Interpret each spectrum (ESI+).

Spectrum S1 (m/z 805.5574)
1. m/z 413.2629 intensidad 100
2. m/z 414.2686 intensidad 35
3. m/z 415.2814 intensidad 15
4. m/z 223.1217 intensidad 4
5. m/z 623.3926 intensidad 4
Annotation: Best ion formula, uncertain: C48H78NaO8+. Another ion of the same compound would help confirm this. tR 253 s.
Annotated peaks: 413.2629: C24H38NaO4+

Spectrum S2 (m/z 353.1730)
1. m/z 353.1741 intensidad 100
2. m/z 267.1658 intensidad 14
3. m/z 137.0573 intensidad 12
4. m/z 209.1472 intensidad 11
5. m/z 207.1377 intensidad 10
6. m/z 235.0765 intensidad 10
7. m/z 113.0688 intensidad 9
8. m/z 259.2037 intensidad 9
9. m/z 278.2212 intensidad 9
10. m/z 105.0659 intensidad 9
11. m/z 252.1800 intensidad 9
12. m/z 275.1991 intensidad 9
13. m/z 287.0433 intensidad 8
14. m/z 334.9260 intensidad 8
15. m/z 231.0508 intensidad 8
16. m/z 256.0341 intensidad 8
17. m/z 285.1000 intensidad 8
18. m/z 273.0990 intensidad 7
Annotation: The ion is C20H26NaO4+. Another ion of the same compound would help confirm this. tR 255 s.

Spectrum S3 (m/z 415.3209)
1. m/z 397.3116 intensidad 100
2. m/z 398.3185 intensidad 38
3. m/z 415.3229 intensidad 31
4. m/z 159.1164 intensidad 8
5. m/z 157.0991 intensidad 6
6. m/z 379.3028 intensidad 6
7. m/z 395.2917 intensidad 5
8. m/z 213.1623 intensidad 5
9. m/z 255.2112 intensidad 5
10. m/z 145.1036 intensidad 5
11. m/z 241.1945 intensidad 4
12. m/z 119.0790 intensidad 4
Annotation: The ion is C27H43O3+. A better scan would help confirm this. tR 257 s.
Annotated peaks: 159.1164: C12H15+; 213.1623: C16H21+; 241.1945: C18H25+; 255.2112: C19H27+; 397.3116: C27H41O2+ (loss of H2O); 398.3185: C27H42O2+•; 415.3229: C27H43O3+ (precursor)

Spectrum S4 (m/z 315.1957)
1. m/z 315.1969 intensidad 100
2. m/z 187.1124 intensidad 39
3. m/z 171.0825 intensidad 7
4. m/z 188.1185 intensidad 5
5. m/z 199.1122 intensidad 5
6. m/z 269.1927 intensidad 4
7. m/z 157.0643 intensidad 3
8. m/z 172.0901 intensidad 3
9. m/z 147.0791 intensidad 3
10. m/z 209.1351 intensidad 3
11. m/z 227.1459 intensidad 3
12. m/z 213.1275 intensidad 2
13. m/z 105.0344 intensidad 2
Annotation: [M+H]+ of C20H26O3; best candidate, uncertain: CC(C)c1ccc2c(c1)C(=O)CC1C(C)(C(=O)O)CCCC21C. tR 268 s.
Possible structures for C20H26O3 [M+H]+ (probability): CC(C)c1ccc2c(c1)C(=O)CC1C(C)(C(=O)O)CCCC21C, p=65%; CC(C)c1ccc2c(c1)C(=O)CC1C(C)(C)CCCC21C(=O)O, p=6%; CC(C)c1ccc2c(c1)C(=O)CC1C(C)(OC=O)CCCC21C, p=5%; CC(C)c1ccc2c(c1)CC(=O)C1C(C)(C(=O)O)CCCC21C, p=4%; CC(C)c1ccc2c(c1)C(=O)CC1(C)C(C(=O)O)CCCC21C, p=4%; not listed, p=16%
Annotated peaks: 105.0344: C7H5O+; 157.0643: C11H9O+; 187.1124: C13H15O+; 199.1122: C14H15O+; 213.1275: C15H17O+; 315.1969: C20H27O3+ (precursor)

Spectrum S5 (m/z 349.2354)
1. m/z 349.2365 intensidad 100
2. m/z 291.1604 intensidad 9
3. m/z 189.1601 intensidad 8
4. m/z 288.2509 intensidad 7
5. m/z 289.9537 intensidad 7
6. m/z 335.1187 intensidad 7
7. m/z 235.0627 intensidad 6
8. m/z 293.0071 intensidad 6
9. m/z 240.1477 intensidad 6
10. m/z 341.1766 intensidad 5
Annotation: Best ion formula, uncertain: C21H33O4+. A better scan would help confirm this. tR 280 s.

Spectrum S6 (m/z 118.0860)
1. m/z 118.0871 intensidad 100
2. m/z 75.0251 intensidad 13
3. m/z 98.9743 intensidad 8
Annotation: Best ion formula, uncertain: C5H12NO2+. A better scan would help confirm this. tR 289 s.

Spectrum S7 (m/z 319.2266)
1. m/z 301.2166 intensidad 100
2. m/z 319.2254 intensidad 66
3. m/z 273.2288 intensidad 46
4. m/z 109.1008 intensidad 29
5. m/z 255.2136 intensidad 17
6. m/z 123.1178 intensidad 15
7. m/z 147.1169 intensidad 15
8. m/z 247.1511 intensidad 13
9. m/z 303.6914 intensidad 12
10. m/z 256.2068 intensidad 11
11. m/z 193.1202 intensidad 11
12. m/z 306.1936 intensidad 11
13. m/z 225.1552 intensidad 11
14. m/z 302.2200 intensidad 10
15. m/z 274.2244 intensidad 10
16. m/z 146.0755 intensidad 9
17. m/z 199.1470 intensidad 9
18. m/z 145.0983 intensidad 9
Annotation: Likely formula C20H30O3 ([M+H]+, ion C20H31O3+). tR 297 s.

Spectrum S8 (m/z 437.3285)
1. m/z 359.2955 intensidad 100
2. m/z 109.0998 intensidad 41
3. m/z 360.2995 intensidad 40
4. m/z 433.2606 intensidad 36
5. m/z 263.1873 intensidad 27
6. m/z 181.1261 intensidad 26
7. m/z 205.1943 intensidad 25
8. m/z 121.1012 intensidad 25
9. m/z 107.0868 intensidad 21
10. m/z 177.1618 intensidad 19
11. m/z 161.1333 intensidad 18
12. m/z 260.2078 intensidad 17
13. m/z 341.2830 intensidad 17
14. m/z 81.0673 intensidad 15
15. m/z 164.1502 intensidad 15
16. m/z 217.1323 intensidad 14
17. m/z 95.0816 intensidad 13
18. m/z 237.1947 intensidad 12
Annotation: Best ion formula, uncertain: C26H45O5+. A better scan would help confirm this. tR 311 s.

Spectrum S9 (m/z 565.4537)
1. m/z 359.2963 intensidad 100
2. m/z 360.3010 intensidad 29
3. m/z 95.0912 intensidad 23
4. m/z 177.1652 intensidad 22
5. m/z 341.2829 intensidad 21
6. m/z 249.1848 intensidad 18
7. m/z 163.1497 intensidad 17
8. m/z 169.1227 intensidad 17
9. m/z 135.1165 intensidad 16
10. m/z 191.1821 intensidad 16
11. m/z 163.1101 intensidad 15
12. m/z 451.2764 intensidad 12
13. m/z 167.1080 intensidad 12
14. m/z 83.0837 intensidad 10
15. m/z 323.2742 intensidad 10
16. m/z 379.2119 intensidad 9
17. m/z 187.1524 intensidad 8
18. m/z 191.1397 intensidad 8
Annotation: Low-mass fragments fit 169.1227 C10H17O2+, 135.1165 C10H15+. tR 312 s.

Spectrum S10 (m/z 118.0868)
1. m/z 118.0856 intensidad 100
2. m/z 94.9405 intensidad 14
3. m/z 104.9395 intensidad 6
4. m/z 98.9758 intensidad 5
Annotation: Best ion formula, uncertain: C5H12NO2+. tR 322 s.

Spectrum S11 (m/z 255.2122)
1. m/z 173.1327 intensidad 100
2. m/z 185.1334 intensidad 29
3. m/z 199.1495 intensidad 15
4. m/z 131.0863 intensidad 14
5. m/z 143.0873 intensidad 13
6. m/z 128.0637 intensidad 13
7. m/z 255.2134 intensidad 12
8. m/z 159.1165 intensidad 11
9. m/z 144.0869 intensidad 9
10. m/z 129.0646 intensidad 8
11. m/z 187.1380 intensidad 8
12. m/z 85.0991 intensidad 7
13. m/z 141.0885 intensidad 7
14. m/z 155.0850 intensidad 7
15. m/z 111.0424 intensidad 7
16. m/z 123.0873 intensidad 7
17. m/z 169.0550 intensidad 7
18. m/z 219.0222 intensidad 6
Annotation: Best ion formula, uncertain: C19H27+. Possibly formed in the source. tR 324 s.
Annotated peaks: 131.0863: C10H11+; 155.0850: C12H11+; 159.1165: C12H15+ (loss of C7H12); 173.1327: C13H17+ (loss of C6H10); 185.1334: C14H17+ (loss of C5H10); 255.2134: C19H27+ (precursor)

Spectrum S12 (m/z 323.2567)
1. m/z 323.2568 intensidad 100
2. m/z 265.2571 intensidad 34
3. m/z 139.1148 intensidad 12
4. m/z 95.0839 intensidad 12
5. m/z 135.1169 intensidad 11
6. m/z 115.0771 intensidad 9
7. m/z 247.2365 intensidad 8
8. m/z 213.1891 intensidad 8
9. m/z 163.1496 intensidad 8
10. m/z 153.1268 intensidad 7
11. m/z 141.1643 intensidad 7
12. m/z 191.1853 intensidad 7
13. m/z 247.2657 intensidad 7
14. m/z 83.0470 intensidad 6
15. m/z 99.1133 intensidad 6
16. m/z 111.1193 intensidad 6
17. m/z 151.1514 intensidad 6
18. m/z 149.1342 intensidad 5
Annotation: Best ion formula, uncertain: C20H35O3+. A better scan would help confirm this. tR 325 s.

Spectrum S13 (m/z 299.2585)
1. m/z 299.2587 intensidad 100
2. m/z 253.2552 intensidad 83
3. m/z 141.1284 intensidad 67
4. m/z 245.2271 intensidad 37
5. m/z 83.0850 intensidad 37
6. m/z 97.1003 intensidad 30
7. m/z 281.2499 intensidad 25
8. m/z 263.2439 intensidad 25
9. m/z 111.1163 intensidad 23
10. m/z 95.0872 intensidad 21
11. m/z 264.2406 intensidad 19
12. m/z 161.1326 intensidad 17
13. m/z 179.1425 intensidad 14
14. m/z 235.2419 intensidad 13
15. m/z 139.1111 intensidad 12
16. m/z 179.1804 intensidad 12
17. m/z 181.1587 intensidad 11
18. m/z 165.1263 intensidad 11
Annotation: Likely formula C18H34O3 ([M+H]+, ion C18H35O3+). tR 339 s.
Possible structures for C18H34O3 [M+H]+ (probability): 10-Oxooctadecanoic acid, CCCCCCCCC(=O)CCCCCCCCC(=O)O, p=26%; FA 18:1+1O, CCCCCCCCC1OC1CCCCCCCC(=O)O, p=5%; not listed, p=69%
Annotated peaks: 83.0850: C6H11+; 97.1003: C7H13+; 111.1163: C8H15+; 139.1111: C9H15O+; 141.1284: C9H17O+; 161.1326: C12H17+; 179.1804: C13H23+; 181.1587: C12H21O+; 235.2419: C17H31+ (loss of CH2O2 + H2O); 245.2271: C18H29+ (loss of 3 H2O); 299.2587: C18H35O3+ (precursor)

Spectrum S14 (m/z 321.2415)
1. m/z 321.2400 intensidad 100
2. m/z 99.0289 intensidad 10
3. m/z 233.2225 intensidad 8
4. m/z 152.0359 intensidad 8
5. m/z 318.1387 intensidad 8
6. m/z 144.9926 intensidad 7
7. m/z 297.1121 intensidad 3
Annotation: Best ion formula, uncertain: C18H34NaO3+. Another ion of the same compound would help confirm this. tR 339 s.

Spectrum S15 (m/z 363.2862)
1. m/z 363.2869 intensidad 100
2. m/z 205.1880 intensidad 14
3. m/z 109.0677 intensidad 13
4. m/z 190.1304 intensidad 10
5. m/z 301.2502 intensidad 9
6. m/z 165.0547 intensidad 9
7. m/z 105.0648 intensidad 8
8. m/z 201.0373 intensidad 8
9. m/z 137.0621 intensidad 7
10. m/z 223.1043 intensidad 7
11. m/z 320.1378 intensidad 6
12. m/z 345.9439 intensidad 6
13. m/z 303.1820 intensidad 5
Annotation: The ion is C21H40NaO3+. Another ion of the same compound would help confirm this. tR 341 s.

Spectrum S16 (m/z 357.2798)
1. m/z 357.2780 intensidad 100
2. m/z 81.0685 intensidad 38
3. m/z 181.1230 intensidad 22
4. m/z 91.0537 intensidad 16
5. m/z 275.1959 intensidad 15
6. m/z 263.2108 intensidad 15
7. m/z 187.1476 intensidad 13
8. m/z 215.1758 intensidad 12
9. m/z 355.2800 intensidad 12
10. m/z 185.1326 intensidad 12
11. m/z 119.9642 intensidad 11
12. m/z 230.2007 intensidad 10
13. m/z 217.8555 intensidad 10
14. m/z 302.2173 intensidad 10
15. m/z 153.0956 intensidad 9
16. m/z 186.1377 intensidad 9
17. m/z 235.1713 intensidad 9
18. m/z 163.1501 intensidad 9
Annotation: Best ion formula, uncertain: C24H37O2+. tR 343 s.

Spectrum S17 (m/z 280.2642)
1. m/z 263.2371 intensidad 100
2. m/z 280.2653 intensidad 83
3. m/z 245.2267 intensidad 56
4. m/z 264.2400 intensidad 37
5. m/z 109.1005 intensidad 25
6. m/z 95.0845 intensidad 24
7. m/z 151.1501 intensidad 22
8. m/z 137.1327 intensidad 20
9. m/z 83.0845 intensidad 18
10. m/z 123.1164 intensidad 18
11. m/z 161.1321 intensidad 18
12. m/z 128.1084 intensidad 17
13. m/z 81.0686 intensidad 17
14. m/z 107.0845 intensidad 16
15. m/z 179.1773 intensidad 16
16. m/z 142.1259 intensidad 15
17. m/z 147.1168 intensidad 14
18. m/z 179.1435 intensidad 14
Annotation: Probably FA 18:2 amide, C18H33NO, as [M+H]+. tR 349 s.
Annotated peaks: 83.0845: C6H11+; 95.0845: C7H11+; 107.0845: C8H11+; 109.1005: C8H13+; 123.1164: C9H15+; 137.1327: C10H17+; 147.1168: C11H15+; 179.1435: C12H19O+; 245.2267: C18H29+ (loss of H2O + NH3); 263.2371: C18H31O+ (loss of NH3); 280.2653: C18H34NO+ (precursor)

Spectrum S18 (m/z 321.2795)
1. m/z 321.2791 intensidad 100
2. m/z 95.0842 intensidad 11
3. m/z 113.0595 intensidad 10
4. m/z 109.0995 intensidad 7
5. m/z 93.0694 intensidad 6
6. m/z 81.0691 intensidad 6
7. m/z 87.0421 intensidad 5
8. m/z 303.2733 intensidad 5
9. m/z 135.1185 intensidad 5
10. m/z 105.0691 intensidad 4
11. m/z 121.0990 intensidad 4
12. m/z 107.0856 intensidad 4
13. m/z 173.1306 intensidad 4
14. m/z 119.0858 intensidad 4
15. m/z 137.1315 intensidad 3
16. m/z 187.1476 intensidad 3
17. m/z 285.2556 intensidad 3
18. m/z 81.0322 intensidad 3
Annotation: The ion is C21H37O2+. tR 351 s.

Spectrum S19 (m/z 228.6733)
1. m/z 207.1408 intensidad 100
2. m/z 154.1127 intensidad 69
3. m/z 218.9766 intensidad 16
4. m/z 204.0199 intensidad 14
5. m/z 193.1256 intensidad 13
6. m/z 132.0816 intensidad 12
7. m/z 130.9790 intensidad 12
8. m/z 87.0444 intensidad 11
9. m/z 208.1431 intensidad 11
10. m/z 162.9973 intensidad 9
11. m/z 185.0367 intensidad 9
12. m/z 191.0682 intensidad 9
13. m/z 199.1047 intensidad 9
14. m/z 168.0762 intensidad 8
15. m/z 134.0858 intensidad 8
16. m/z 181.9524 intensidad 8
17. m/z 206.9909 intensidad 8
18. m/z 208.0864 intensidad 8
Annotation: No annotation. tR 352 s.

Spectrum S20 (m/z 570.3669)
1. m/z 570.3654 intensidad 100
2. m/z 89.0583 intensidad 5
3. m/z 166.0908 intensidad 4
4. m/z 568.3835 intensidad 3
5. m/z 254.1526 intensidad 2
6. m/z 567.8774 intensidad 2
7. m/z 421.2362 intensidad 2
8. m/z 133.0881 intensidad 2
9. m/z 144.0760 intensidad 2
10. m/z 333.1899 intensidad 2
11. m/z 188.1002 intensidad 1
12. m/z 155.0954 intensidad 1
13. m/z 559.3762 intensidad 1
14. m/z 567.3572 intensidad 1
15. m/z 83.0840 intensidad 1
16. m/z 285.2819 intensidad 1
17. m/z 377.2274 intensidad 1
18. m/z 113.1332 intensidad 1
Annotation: Low-mass fragments fit 144.0760 C5H10N3O2+, 113.1332 C8H17+. tR 372 s.

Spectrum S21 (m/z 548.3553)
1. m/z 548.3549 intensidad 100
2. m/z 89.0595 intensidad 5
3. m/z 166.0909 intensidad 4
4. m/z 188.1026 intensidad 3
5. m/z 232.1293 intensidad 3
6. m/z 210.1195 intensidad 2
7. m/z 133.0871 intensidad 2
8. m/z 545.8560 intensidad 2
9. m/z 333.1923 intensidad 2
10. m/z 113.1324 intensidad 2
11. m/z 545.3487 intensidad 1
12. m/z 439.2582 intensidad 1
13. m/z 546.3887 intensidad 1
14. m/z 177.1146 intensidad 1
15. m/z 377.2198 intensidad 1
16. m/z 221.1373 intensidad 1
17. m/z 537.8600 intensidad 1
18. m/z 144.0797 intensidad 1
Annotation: Low-mass fragments fit 113.1324 C8H17+, 89.0595 C4H9O2+. tR 373 s.

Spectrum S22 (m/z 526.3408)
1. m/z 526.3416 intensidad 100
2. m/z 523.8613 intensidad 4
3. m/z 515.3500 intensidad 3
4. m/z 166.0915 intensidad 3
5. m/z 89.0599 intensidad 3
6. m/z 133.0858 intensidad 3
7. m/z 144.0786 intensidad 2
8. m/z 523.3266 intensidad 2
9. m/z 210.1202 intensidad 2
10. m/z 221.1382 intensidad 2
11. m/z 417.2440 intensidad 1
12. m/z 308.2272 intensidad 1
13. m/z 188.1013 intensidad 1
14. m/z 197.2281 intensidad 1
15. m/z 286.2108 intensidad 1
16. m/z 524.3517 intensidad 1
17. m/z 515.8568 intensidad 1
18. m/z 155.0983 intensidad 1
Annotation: Low-mass fragments fit 89.0599 C4H9O2+. tR 374 s.

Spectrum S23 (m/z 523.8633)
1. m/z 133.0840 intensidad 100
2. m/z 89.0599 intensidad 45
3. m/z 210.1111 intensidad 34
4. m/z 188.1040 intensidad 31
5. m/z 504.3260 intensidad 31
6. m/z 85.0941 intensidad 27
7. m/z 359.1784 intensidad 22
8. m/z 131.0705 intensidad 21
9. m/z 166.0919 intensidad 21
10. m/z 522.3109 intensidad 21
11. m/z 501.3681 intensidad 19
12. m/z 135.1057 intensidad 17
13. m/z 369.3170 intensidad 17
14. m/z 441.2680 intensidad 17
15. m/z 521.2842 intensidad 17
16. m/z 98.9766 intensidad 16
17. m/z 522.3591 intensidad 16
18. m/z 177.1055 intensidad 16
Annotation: Low-mass fragments fit 131.0705 C6H11O3+, 89.0599 C4H9O2+. tR 374 s.

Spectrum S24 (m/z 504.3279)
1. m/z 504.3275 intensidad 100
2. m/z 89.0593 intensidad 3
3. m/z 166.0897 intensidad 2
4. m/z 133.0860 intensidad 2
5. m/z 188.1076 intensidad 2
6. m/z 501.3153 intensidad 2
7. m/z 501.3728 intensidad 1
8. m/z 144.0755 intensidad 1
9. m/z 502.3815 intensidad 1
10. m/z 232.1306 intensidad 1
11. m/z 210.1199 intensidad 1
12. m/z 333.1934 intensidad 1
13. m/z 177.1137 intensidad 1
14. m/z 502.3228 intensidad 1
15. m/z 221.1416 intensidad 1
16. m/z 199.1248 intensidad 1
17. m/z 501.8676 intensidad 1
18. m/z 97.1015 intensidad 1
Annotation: Low-mass fragments fit 144.0755 C5H10N3O2+, 97.1015 C7H13+, 89.0593 C4H9O2+. tR 375 s.

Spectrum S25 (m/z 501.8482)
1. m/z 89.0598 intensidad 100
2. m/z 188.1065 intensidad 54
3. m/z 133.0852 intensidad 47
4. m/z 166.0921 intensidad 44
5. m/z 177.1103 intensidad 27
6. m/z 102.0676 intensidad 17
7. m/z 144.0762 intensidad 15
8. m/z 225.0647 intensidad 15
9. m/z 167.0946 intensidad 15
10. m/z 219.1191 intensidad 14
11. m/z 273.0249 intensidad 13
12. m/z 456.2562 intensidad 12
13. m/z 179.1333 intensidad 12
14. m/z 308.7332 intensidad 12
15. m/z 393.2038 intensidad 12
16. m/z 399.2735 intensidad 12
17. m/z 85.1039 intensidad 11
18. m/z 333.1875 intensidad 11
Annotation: Low-mass fragments fit 144.0762 C5H10N3O2+, 89.0598 C4H9O2+. tR 375 s.
